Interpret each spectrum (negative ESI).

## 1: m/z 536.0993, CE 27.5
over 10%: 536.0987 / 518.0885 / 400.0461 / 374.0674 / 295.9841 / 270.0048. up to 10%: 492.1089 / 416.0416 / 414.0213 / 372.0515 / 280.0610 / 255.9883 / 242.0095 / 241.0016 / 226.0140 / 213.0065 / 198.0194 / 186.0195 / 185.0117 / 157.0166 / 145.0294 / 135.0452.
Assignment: Ion C30H18NO9-, likely [M-H]- of C30H19NO9; structure open.
Peak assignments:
  536.0987 C30H18NO9- (precursor)
  518.0885 C30H16NO8- (loss of H2O)
  492.1089 C29H18NO7- (loss of CO2)
  374.0674 C21H12NO6-
  280.0610 C16H10NO4-
  145.0294 C9H5O2-
  135.0452 C8H7O2-

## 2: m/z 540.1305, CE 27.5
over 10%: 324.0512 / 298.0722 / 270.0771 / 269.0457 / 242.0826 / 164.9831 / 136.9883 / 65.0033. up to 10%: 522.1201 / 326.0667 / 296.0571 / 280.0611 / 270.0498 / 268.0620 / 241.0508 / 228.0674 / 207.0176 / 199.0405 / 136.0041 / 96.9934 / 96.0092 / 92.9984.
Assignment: Best ion formula, uncertain: C30H22NO9-.
Peak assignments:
  326.0667 C17H12NO6-
  324.0512 C17H10NO6-
  298.0722 C16H12NO5-
  296.0571 C16H10NO5-
  270.0771 C15H12NO4-
  269.0457 C15H9O5-
  268.0620 C15H10NO4-
  242.0826 C14H12NO3-
  241.0508 C14H9O4-
  96.9934 C4HO3-
  65.0033 C4HO-

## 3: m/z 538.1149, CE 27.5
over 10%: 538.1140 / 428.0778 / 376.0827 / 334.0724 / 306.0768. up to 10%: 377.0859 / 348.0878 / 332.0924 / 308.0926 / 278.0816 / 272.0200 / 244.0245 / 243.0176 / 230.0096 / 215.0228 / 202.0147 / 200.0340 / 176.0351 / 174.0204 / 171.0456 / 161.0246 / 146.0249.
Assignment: Formula: undetermined. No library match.

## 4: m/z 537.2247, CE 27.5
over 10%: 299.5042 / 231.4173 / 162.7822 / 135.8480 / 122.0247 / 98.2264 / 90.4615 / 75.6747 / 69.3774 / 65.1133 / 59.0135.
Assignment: Best ion formula, uncertain: C29H33N2O8-. Much of the strong signal is not assigned to this ion.

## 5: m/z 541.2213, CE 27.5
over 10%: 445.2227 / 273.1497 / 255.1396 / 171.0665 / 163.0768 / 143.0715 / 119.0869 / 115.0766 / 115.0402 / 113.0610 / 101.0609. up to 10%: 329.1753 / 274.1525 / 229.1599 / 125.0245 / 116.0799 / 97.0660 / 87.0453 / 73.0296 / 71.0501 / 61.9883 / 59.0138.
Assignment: Tentative formulas, best first: C26H38O10P- 0.70; C33H33O7- 0.10. The first would be C26H39O10P as [M-H]-. If C26H38O10P-: assigned ions: 445.2227 C25H33O7-, 273.1497 C17H21O3-, 255.1396 C17H19O2-, 229.1599 C16H21O-, 171.0665 C8H11O4-, 163.0768 C10H11O2-, 143.0715 C7H11O3-, 125.0245 C6H5O3-, 119.0869 C9H11-, 115.0766 C6H11O2-, 115.0402 C5H7O3-, 113.0610 C6H9O2-, 101.0609 C5H9O2-, 97.0660 C6H9O-, 87.0453 C4H7O2-, 73.0296 C3H5O2-. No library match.

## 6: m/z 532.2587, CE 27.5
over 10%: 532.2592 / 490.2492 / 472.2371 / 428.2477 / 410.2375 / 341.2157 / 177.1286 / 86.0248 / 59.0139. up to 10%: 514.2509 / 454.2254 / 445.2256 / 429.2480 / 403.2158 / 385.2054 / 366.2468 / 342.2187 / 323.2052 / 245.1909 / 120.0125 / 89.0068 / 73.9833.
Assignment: Best ion formula, uncertain: C25H42NO9S-.
Peak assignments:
  532.2592 C25H42NO9S- (precursor)
  490.2492 C23H40NO8S- (loss of C2H2O)
  472.2371 C23H38NO7S- (loss of C2H4O2)
  428.2477 C22H38NO5S-
  410.2375 C22H36NO4S-
  403.2158 C20H35O6S-
  385.2054 C20H33O5S-
  341.2157 C19H33O3S-
  323.2052 C19H31O2S-
  177.1286 C12H17O-
  86.0248 C3H4NO2-
  59.0139 C2H3O2-

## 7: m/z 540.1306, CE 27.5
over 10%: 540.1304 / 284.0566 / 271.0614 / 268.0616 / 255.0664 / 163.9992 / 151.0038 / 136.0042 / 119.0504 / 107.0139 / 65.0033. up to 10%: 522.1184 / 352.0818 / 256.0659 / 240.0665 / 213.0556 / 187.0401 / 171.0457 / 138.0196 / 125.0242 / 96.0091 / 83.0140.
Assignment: Tentative formulas, best first: C30H22NO9- 0.88. The first would be C30H23NO9 as [M-H]-. If C30H22NO9-: main product ions: 522.1184 C30H20NO8-, 284.0566 C15H10NO5-, 271.0614 C15H11O5-, 268.0616 C15H10NO4-, 255.0664 C15H11O4-, 240.0665 C14H10NO3-, 213.0556 C13H9O3-, 187.0401 C11H7O3-, 171.0457 C11H7O2-, 138.0196 C6H4NO3-, 125.0242 C6H5O3-, 119.0504 C8H7O-, 96.0091 C4H2NO2-, 83.0140 C4H3O2-, 65.0033 C4HO-. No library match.

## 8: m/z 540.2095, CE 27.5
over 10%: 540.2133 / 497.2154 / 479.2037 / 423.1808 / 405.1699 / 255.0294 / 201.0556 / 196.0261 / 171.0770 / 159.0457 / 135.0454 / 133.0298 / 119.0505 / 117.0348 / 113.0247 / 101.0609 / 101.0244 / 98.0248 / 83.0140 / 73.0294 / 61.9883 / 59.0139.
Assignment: Small ions: 113.0247 C5H5O3-, 101.0609 C5H9O2-, 101.0244 C4H5O3-, 98.0248 C4H4NO2-, 83.0140 C4H3O2-, 73.0294 C3H5O2-, 59.0139 C2H3O2-. Formula: undetermined. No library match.

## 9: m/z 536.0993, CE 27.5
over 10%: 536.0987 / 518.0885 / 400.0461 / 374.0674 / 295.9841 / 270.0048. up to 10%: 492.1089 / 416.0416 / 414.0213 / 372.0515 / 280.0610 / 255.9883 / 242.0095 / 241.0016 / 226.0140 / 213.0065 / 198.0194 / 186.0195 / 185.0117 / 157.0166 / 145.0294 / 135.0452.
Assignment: Ion C30H18NO9-, likely [M-H]- of C30H19NO9; structure open.
Peak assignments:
  536.0987 C30H18NO9- (precursor)
  518.0885 C30H16NO8- (loss of H2O)
  492.1089 C29H18NO7- (loss of CO2)
  374.0674 C21H12NO6-
  280.0610 C16H10NO4-
  145.0294 C9H5O2-
  135.0452 C8H7O2-

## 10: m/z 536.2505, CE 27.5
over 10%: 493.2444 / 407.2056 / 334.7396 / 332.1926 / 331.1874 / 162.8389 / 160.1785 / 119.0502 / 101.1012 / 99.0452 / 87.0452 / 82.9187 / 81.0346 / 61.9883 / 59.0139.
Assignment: Precursor loses HNCO to 493.2444. Small ions: 99.0452 C5H7O2-, 87.0452 C4H7O2-, 81.0346 C5H5O-, 59.0139 C2H3O2-. Formula: undetermined. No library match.

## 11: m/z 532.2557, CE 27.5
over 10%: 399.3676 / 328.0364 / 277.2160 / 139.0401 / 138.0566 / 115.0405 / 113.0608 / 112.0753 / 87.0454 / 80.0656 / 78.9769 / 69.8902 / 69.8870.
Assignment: Small ions: 139.0401 C7H7O3-, 138.0566 C7H8NO2-, 115.0405 C5H7O3-, 113.0608 C6H9O2-, 87.0454 C4H7O2-. Formula: undetermined. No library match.

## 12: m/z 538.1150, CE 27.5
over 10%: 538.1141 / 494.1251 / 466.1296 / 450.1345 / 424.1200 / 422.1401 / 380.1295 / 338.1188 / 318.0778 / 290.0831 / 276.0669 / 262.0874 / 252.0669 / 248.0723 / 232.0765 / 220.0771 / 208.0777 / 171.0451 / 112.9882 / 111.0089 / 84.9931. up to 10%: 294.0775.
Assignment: Precursor loses CO2 to 494.1251. Tentative formulas, best first: C30H20NO9- 0.77. The first would be C30H21NO9 as [M-H]-. If C30H20NO9-: peaks explained: 494.1251 C29H20NO7-, 466.1296 C28H20NO6-, 450.1345 C28H20NO5-, 424.1200 C26H18NO5-, 422.1401 C27H20NO4-, 338.1188 C23H16NO2-, 318.0778 C19H12NO4-, 294.0775 C17H12NO4-, 290.0831 C18H12NO3-, 276.0669 C17H10NO3-, 262.0874 C17H12NO2-, 252.0669 C15H10NO3-, 248.0723 C16H10NO2-, 232.0765 C16H10NO-, 220.0771 C15H10NO-, 208.0777 C14H10NO-, 171.0451 C11H7O2-, 112.9882 C4HO4-, 111.0089 C5H3O3-, 84.9931 C3HO3-. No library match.

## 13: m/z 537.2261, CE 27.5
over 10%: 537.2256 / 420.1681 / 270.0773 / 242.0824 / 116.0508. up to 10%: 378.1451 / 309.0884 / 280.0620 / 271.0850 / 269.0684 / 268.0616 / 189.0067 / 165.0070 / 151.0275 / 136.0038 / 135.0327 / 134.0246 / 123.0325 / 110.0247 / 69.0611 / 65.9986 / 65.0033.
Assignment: Small ions: 116.0508 C8H6N-. Formula: undetermined. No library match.

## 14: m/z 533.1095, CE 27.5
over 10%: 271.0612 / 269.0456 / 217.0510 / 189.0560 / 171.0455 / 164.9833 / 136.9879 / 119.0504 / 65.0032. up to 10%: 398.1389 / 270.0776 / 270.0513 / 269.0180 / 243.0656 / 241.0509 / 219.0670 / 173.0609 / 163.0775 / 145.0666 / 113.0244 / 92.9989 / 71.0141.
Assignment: Best ion formula, uncertain: C28H21O11-.
Peak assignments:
  271.0612 C15H11O5-
  269.0456 C15H9O5-
  241.0509 C14H9O4-
  219.0670 C12H11O4-
  217.0510 C12H9O4-
  189.0560 C11H9O3-
  173.0609 C11H9O2-
  171.0455 C11H7O2-
  163.0775 C10H11O2-
  145.0666 C10H9O-
  119.0504 C8H7O-
  113.0244 C5H5O3-
  71.0141 C3H3O2-
  65.0032 C4HO-

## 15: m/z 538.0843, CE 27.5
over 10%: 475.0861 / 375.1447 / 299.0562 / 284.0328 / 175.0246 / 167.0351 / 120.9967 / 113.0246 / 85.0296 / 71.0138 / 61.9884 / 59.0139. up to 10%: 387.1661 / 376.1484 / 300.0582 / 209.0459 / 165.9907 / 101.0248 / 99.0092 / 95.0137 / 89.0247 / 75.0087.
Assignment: Small ions: 113.0246 C5H5O3-, 99.0092 C4H3O3-, 89.0247 C3H5O3-, 85.0296 C4H5O2-, 71.0138 C3H3O2-, 59.0139 C2H3O2-. Formula: undetermined. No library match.

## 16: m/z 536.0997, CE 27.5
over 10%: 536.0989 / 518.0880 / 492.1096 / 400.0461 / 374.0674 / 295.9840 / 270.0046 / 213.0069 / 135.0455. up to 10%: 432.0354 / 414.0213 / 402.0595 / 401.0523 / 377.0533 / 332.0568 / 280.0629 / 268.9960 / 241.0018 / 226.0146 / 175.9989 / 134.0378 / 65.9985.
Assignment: Ion C30H18NO9-, likely [M-H]- of C30H19NO9; structure open.
Peak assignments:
  536.0989 C30H18NO9- (precursor)
  518.0880 C30H16NO8- (loss of H2O)
  492.1096 C29H18NO7- (loss of CO2)
  377.0533 C20H11NO7-•
  374.0674 C21H12NO6-
  332.0568 C19H10NO5-
  280.0629 C16H10NO4-
  135.0455 C8H7O2-
  134.0378 C8H6O2-•
  65.9985 C3NO-

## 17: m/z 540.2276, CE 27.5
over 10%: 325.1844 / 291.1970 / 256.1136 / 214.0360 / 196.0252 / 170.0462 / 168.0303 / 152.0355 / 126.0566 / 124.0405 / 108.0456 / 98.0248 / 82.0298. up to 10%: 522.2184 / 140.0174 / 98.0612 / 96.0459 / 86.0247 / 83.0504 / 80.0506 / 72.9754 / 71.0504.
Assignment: Tentative formulas, best first: C26H38NO9S- 0.90. The first would be C26H39NO9S as [M-H]-. If C26H38NO9S-: fragments: 522.2184 C26H36NO8S-, 325.1844 C18H29O3S-, 291.1970 C18H27O3-, 256.1136 C19H14N-, 214.0360 C8H8NO6-, 196.0252 C8H6NO5-, 170.0462 C7H8NO4-, 168.0303 C7H6NO4-, 152.0355 C7H6NO3-, 140.0174 C6H6NOS-, 126.0566 C6H8NO2-, 124.0405 C6H6NO2-, 108.0456 C6H6NO-, 98.0612 C5H8NO-, 98.0248 C4H4NO2-, 96.0459 C5H6NO-, 86.0247 C3H4NO2-, 83.0504 C5H7O-, 82.0298 C4H4NO-, 80.0506 C5H6N-, 72.9754 C2HOS-, 71.0504 C4H7O-. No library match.

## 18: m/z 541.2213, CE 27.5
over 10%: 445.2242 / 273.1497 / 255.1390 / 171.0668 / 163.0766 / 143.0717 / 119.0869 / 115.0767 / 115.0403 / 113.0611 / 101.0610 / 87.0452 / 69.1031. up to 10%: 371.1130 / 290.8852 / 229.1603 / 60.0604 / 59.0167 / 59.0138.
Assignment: Tentative formulas, best first: C26H38O10P- 0.63; C33H33O7- 0.10. The first would be C26H39O10P as [M-H]-. If C26H38O10P-: peaks explained: 445.2242 C25H33O7-, 371.1130 C13H24O10P-, 273.1497 C17H21O3-, 255.1390 C17H19O2-, 229.1603 C16H21O-, 171.0668 C8H11O4-, 163.0766 C10H11O2-, 143.0717 C7H11O3-, 119.0869 C9H11-, 115.0767 C6H11O2-, 115.0403 C5H7O3-, 113.0611 C6H9O2-, 101.0610 C5H9O2-, 87.0452 C4H7O2-, 59.0138 C2H3O2-. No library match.

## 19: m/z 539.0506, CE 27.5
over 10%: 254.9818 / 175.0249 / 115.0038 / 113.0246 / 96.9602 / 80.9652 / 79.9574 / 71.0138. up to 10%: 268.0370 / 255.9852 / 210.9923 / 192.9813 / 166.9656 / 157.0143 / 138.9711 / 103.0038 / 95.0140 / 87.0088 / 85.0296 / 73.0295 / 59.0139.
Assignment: Best ion formula, uncertain: C22H19O14S-.
Peak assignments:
  254.9818 C6H7O9S-
  192.9813 C5H5O6S-
  175.0249 C6H7O6-
  166.9656 C3H3O6S-
  138.9711 C2H3O5S-
  115.0038 C4H3O4-
  113.0246 C5H5O3-
  103.0038 C3H3O4-
  96.9602 HO4S-
  87.0088 C3H3O3-
  85.0296 C4H5O2-
  80.9652 HO3S-
  71.0138 C3H3O2-
  59.0139 C2H3O2-

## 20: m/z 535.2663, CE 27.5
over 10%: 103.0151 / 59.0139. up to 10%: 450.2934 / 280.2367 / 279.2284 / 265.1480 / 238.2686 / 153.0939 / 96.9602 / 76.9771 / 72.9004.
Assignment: Small ions: 59.0139 C2H3O2-. Tentative formulas, best first: C28H43N2O4S2- 0.10. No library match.

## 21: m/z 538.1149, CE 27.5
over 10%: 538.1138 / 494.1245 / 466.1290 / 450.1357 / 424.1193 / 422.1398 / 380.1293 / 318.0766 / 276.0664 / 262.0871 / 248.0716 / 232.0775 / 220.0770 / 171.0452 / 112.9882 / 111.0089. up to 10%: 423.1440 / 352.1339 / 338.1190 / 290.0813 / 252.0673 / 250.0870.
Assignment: Precursor loses CO2 to 494.1245. Tentative formulas, best first: C30H20NO9- 0.81. The first would be C30H21NO9 as [M-H]-. If C30H20NO9-: peaks explained: 494.1245 C29H20NO7-, 466.1290 C28H20NO6-, 450.1357 C28H20NO5-, 424.1193 C26H18NO5-, 422.1398 C27H20NO4-, 338.1190 C23H16NO2-, 318.0766 C19H12NO4-, 276.0664 C17H10NO3-, 262.0871 C17H12NO2-, 252.0673 C15H10NO3-, 250.0870 C16H12NO2-, 248.0716 C16H10NO2-, 232.0775 C16H10NO-, 220.0770 C15H10NO-, 171.0452 C11H7O2-, 112.9882 C4HO4-, 111.0089 C5H3O3-. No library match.

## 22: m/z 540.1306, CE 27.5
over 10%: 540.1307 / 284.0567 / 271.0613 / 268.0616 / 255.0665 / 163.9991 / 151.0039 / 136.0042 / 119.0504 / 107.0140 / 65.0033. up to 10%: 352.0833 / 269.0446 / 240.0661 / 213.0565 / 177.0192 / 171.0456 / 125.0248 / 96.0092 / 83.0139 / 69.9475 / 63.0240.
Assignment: Tentative formulas, best first: C30H22NO9- 0.78. The first would be C30H23NO9 as [M-H]-. If C30H22NO9-: fragments: 352.0833 C19H14NO6-, 284.0567 C15H10NO5-, 271.0613 C15H11O5-, 268.0616 C15H10NO4-, 255.0665 C15H11O4-, 240.0661 C14H10NO3-, 213.0565 C13H9O3-, 177.0192 C9H5O4-, 171.0456 C11H7O2-, 125.0248 C6H5O3-, 119.0504 C8H7O-, 96.0092 C4H2NO2-, 83.0139 C4H3O2-, 65.0033 C4HO-, 63.0240 C5H3-. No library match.

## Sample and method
Source given for the study: Scutellaria barbata
MS platform: Q Exactive
Study: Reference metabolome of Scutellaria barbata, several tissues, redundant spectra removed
